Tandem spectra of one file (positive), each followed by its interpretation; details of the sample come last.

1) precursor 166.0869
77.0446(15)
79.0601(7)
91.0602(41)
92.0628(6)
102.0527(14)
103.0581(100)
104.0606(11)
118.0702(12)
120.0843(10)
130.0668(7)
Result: Tentative composition C9H12NO2+. Much of the strong signal is not assigned to this ion. It comes off at 1.0 min.

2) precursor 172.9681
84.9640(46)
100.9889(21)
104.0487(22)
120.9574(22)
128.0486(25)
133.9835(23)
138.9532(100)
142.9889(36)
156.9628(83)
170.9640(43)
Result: Likely inorganic or metal-containing ion. Confidence 0.65. It comes off at 1.0 min.

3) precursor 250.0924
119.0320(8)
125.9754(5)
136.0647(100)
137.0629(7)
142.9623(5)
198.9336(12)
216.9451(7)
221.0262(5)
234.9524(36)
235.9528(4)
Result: Tentative composition C10H12N5O3+. A better scan would help confirm this. Much of the strong signal is not assigned to this ion. It comes off at 1.2 min.

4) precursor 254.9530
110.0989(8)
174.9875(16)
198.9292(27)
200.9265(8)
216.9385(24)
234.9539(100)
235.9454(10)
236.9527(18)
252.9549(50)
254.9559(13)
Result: Likely inorganic or metal-containing ion. Confidence 0.80. It comes off at 1.4 min.

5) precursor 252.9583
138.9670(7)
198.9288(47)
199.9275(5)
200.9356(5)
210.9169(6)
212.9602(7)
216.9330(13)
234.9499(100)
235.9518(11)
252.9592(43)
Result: Likely inorganic or metal-containing ion. Confidence 0.80. It comes off at 1.6 min.

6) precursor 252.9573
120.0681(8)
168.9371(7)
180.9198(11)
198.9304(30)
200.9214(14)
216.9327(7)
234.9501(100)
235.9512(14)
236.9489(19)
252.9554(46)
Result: Likely inorganic or metal-containing ion. Confidence 0.80. It comes off at 2.2 min.

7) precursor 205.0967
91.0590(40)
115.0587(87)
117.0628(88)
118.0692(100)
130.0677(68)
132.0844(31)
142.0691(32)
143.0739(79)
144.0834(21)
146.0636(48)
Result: Mass differences fit C2H5NO2 to 130.0677. No formula scored well. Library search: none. It comes off at 2.3 min.

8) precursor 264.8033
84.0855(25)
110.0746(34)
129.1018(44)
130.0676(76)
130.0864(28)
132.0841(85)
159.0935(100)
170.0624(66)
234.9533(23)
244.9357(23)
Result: No formula scored well. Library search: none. It comes off at 2.6 min.

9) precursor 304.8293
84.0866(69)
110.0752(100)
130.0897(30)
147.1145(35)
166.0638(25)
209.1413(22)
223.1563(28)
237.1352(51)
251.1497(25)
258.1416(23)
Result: No formula scored well. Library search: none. It comes off at 2.7 min.

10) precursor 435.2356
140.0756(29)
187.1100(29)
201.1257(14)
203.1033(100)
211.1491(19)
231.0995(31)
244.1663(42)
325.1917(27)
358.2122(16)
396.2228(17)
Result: No formula scored well. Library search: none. It comes off at 2.8 min.

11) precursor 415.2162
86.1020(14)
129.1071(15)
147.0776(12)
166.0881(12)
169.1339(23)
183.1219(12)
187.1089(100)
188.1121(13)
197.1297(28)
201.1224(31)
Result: No formula scored well. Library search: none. It comes off at 2.8 min.

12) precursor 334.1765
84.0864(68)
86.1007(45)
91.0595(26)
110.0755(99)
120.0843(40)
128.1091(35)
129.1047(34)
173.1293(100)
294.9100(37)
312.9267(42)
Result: Tentative composition C14H28N3O4S+. A better scan would help confirm this. Much of the strong signal is not assigned to this ion. It comes off at 3.0 min.

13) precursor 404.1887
99.0630(9)
129.1076(15)
130.0672(11)
132.0819(15) C9H10N+
144.0836(47)
159.0929(100) C10H11N2+
160.0978(13)
170.0609(14) C11H8NO+
184.0693(9)
245.0942(12) C16H11N3+•
Result: Likely formula C19H25N5O5 ([M+H]+, ion C19H26N5O5+). A better scan would help confirm this. Confidence 0.79. It comes off at 3.0 min.
Structure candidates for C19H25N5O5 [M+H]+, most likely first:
CC(N)C(=O)NC(C)C(=O)NC(Cc1c[nH]c2ccccc12)C(=O)NCC(=O)O (in silico), p=0.16
other, p=0.84

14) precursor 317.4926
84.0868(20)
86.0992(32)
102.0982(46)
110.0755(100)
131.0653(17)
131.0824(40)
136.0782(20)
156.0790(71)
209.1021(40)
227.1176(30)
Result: No formula scored well. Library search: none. It comes off at 3.0 min.

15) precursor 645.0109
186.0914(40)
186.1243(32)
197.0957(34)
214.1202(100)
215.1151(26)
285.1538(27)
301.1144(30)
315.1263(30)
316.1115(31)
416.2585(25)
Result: No formula scored well. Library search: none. It comes off at 3.2 min.

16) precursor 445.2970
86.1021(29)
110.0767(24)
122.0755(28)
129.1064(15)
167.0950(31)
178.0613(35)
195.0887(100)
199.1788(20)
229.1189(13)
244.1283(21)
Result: No formula scored well. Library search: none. It comes off at 3.3 min.

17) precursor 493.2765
110.0761(15)
120.0616(24)
120.0848(14)
155.1187(47) C8H15N2O+
214.1940(17)
229.2017(29) C11H25N4O+
251.0748(26)
265.0859(100) C17H13O3+
266.0913(16)
493.2803(40) precursor
Result: [M+H]+ of C28H36N4O4; a weak lead is O=C1C2c3cc(ccc3OC2c2ccc(O)cc2)C2CC(O)=NCCCN1CCCCNCCCN2 or something close to it. A better scan would help confirm this. Confidence 0.51. It comes off at 3.4 min.
Structure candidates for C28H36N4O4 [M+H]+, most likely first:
O=C1C2c3cc(ccc3OC2c2ccc(O)cc2)C2CC(O)=NCCCN1CCCCNCCCN2, p=0.31
O=C1CC2NCCCNCCCCN(CCCN1)C(=O)C=Cc1ccc(O)c(c1)Oc1ccc2cc1, p=0.11
O=C1CC2NCCCNCCCCN(CCCN1)C(=O)C1c3c(cccc32)OC1c1ccc(O)cc1, p=0.10
O=C1CC2NCCCCNCCCN(CCCN1)C(=O)C1c3cc2ccc3OC1c1ccc(O)cc1, p=0.05
other, p=0.43

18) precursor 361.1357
199.1231(67) C13H15N2+
200.0934(67)
213.1029(52) C13H13N2O+
214.1079(31) C10H16NO4+
227.1188(37) C14H15N2O+
228.0884(28)
255.1131(91) C15H15N2O2+
273.1230(100) C15H17N2O3+ (C3H4O3 lost)
283.1065(41)
301.1194(28) C16H17N2O4+ (C2H4O2 lost)
Result: Tentative composition C18H21N2O6+. Confidence 0.69. It comes off at 3.5 min.

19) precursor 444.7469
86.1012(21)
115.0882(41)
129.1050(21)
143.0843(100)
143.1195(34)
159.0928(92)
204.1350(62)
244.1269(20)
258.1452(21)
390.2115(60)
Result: No formula scored well. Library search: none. It comes off at 3.5 min.

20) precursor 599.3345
141.1046(30)
169.0989(100)
170.1024(16)
201.1241(33) C9H17N2O3+
203.1386(17) C9H19N2O3+
229.1175(17) C8H15N5O3+•
282.1781(23) C9H24N5O5+
326.1688(23)
371.2267(27)
397.2077(17) C18H29N4O6+
Result: Likely formula C27H46N6O9 ([M+H]+, ion C27H47N6O9+). Likely class: Polypeptides. Confidence 0.98. It comes off at 3.6 min.

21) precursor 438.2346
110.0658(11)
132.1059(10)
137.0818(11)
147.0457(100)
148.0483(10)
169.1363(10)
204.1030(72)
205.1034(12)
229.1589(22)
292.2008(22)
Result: Tentative composition C25H32N3O4+. It comes off at 3.6 min.

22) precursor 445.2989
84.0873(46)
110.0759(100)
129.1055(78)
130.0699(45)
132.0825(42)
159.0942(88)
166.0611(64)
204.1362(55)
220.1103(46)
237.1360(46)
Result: Tentative composition C21H41N4O6+. A better scan would help confirm this. Much of the strong signal is not assigned to this ion. It comes off at 4.0 min.

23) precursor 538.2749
148.0061(100) C4H6NO3S+
150.0074(6)
209.1155(6) C10H18NaO3+
386.8886(5)
395.2562(5)
413.2670(6) C24H38NaO4+
424.4774(5)
484.2440(9)
502.2636(20)
520.2755(11)
Result: Tentative composition C26H45NNaO7S+. Likely class: Steroids and steroid derivatives. Confidence 0.59. It comes off at 4.2 min.

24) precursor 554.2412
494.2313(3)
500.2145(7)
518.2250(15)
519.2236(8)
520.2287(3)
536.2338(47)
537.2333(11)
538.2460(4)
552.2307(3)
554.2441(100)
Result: Mass differences fit 2 H2O to 518.2250, 3 H2O to 500.2145. No formula scored well. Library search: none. It comes off at 4.2 min.

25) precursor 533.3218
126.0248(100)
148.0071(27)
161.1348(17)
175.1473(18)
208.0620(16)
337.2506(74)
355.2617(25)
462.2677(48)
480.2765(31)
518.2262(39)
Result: Likely formula C26H45NO7S ([M+NH4]+, ion C26H49N2O7S+). It comes off at 4.3 min.

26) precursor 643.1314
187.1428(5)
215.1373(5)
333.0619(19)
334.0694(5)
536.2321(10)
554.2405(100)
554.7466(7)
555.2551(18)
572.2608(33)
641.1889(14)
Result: Tentative composition C24H28N8NaO8S2+. A better scan would help confirm this. Much of the strong signal is not assigned to this ion. It comes off at 4.3 min.

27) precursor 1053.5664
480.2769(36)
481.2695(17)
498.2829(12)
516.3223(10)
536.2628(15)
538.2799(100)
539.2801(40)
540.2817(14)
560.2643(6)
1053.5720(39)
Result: Composition C52H90N2NaO14S2+; not identified further. Much of the strong signal is not assigned to this ion. It comes off at 4.3 min.

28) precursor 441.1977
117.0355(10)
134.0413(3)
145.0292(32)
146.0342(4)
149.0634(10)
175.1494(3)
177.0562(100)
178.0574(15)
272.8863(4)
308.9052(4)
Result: Tentative composition C24H29N2O6+. A better scan would help confirm this. It comes off at 4.3 min.

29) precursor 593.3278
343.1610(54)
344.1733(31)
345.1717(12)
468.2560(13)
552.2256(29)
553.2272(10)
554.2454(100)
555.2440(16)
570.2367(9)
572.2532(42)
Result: Likely formula C33H44N4O6 ([M+H]+, ion C33H45N4O6+). Much of the strong signal is not assigned to this ion. It comes off at 4.5 min.

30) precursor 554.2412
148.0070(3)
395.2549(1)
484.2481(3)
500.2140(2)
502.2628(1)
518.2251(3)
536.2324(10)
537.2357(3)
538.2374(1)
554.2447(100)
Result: Mass differences fit 2 H2O to 518.2251, 3 H2O to 500.2140. No formula scored well. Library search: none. It comes off at 4.7 min.

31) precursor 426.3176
105.0726(11)
147.1203(11)
185.1322(9) C14H17+
199.1487(17) C15H19+
213.1648(16) C16H21+
245.1549(12)
247.1703(12)
273.1838(9)
355.2628(100) C24H35O2+ (H9NO3 lost)
356.2670(26)
Result: Likely cholic acid, CC(CCC(=O)O)C1CCC2C3C(O)CC4CC(O)CCC4(C)C3CC(O)C12C or a close isomer (C24H40O5, [M+NH4]+). Likely class: Steroids and steroid derivatives. A better scan would help confirm this. Confidence 0.83. It comes off at 5.4 min.
Structure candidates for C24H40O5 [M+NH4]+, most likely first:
cholic acid, CC(CCC(=O)O)C1CCC2C3C(O)CC4CC(O)CCC4(C)C3CC(O)C12C, p=0.25
avicholic acid, CC(CCC(=O)O)C1C(O)CC2C3C(O)CC4CC(O)CCC4(C)C3CCC21C, p=0.10
CC(CCC(=O)O)C1CCC2C3C(O)CC4CC(O)CCC4(C)C3C(O)CC12C, p=0.07
CC(C(=O)O)C(C)C1CCC2C3C(O)CC4CC(O)CCC4(C)C3CC(O)C12C, p=0.04
other, p=0.54

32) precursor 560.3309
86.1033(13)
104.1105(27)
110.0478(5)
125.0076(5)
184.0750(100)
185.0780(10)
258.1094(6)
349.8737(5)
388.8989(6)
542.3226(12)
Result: Tentative composition C28H51NO8P+. It comes off at 5.6 min.

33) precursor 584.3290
86.1027(8)
104.1117(29)
125.0022(5)
163.0253(4)
184.0743(100) C5H15NO4P+
185.0749(8)
258.1147(10)
317.8710(4)
414.0092(5)
523.2459(5)
Result: Probably PC 22:5, C30H50NO8P, as [M+H]+. A better scan would help confirm this. Confidence 0.78. It comes off at 5.6 min.

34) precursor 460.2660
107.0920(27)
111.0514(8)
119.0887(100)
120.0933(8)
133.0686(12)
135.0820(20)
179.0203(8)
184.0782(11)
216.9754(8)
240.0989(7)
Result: Tentative composition C26H38NO6+. A better scan would help confirm this. Much of the strong signal is not assigned to this ion. It comes off at 6.0 min.

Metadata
Sample origin: Mus musculus
Acquired on: maXis 4G
Preparation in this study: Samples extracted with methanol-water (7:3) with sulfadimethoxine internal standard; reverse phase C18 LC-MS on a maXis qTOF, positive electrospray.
Sample metadata: extract: methanol-water (7:3); material: blood; treatment: PLT bile acid gavage
Project: Bile acids gavage experiment
Keywords: bile acids, mice
